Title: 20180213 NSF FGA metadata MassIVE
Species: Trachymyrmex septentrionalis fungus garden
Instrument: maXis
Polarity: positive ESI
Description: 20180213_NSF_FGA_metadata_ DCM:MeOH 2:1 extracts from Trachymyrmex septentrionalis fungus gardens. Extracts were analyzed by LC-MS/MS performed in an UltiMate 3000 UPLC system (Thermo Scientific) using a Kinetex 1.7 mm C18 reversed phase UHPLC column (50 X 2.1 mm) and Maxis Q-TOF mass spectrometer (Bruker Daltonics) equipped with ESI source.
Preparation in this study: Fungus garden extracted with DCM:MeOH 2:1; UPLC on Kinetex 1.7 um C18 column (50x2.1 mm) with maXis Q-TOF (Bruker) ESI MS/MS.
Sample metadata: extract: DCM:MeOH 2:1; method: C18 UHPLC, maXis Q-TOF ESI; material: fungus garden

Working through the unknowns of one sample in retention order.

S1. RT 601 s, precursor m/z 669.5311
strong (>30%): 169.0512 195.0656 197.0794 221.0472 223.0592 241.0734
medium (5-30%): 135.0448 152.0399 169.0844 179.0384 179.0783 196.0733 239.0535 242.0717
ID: Ion formula probably C39H73O8+. This scan alone may not settle the call.

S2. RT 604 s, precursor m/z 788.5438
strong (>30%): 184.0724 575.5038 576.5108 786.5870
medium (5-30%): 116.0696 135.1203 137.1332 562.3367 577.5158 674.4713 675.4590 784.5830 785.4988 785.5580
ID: Composition C42H79NO10P+; not identified further. Class: Glycerophospholipids. Estimated probability 0.99.
Annotated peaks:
675.4590 C36H68O9P+ (C6H11NO lost)
674.4713 C36H69NO8P+ (C6H10O2 lost)
575.5038 C37H67O4+
184.0724 C5H15NO4P+
137.1332 C10H17+
116.0696 C5H10NO2+

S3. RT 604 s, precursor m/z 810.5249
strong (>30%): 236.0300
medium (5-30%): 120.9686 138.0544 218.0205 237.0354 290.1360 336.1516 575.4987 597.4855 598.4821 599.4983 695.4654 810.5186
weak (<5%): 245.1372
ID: Ion formula probably C42H78NNaO10P+. Estimated probability 0.69.
Annotated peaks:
810.5186 precursor
138.0544 C7H8NO2+
120.9686 C2H2O4P+

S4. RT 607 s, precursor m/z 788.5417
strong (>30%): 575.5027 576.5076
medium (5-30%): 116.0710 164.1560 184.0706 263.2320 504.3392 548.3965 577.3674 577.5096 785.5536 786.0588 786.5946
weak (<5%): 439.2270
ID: C42H79NO10P+; most likely C42H78NO10P as [M+H]+. No structure assigned. Class: Glycerophospholipids. Estimated probability 0.98.
Annotated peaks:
575.5027 C37H67O4+
548.3965 C32H54NO6+
116.0710 C5H10NO2+
Chance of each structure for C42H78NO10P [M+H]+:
CCCCCC=CCC=CCCCCCCCC(=O)OC(COC(=O)CCCCCCCCCCCCCCC)COP(=O)(O)OCCNC(C)C(=O)O 0.30
CCCCCCCCC=CCCCCCCCC(=O)OCC(COP(=O)(O)NC(CO)C(=O)O)OC(=O)CCCCCCCC=CCCCCCCCC 0.06
not listed 0.64

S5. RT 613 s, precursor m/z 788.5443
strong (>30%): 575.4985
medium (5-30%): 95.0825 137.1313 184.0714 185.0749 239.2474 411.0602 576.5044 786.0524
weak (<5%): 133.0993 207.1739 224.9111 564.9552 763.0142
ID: C42H79NO10P+; most likely C42H78NO10P as [M+H]+. No structure assigned. Class: Glycerophospholipids. Estimated probability 0.83.
Annotated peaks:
207.1739 C14H23O+
184.0714 C5H15NO4P+
137.1313 C10H17+
Chance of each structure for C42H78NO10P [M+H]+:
CCCCCC=CCC=CCCCCCCCC(=O)OC(COC(=O)CCCCCCCCCCCCCCC)COP(=O)(O)OCCNC(C)C(=O)O 0.20
not listed 0.80

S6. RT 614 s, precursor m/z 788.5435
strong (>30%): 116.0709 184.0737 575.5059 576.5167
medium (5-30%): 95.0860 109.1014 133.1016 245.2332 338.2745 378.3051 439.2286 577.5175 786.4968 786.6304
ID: C42H79NO10P+; most likely C42H78NO10P as [M+H]+. No structure assigned. Class: Glycerophospholipids. Estimated probability 0.82.
Annotated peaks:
577.5175 C37H69O4+
133.1016 C10H13+
116.0709 C5H10NO2+
109.1014 C8H13+
95.0860 C7H11+
Chance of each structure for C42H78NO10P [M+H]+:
CCCCCC=CCC=CCCCCCCCC(=O)OC(COC(=O)CCCCCCCCCCCCCCC)COP(=O)(O)OCCNC(C)C(=O)O 0.42
not listed 0.58

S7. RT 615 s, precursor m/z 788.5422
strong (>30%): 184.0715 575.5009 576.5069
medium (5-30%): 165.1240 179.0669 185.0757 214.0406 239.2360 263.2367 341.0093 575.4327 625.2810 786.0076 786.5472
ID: Likely the lipid PS 36:2 (C42H78NO10P, [M+H]+). Estimated probability 0.89.
Annotated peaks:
576.5069 C33H71NO4P+
575.5009 C37H67O4+
575.4327 C35H59O6+
263.2367 C18H31O+
239.2360 C16H31O+
184.0715 C5H15NO4P+

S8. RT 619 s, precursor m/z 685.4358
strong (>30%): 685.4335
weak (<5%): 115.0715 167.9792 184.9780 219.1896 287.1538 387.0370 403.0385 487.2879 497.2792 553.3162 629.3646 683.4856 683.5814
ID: Composition C42H63NaO4P+; not identified further. Another ion of the same compound would help confirm this.
